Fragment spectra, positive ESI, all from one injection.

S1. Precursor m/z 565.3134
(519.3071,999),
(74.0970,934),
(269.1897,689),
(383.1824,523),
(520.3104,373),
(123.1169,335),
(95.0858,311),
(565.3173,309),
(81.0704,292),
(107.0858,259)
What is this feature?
Small ions: 123.1169 C9H15+, 107.0858 C8H11+, 95.0858 C7H11+. Retention time: 10.1 min.

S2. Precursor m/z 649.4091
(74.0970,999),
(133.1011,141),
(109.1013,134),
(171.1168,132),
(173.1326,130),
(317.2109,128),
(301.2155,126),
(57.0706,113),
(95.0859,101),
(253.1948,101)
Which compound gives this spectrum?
Small ions: 109.1013 C8H13+, 95.0859 C7H11+. Retention time: 10.1 min.

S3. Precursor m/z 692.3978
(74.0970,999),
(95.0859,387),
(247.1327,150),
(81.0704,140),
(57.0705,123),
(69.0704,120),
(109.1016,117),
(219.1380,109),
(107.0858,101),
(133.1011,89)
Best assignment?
Small ions: 109.1016 C8H13+, 107.0858 C8H11+, 95.0859 C7H11+. Retention time: 10.1 min.

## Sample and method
Source given for the study: environmental samples
Acquired on: Q Exactive HF
Preparation in this study: Soil extracts analysed by LC-MS/MS on a Q Exactive HF in positive mode.
Run details: material: forest soil; setting: forest; method: positive mode LC-MS/MS, Q Exactive HF
Title: Tuebingen Forest Soil Meta-Metabolome
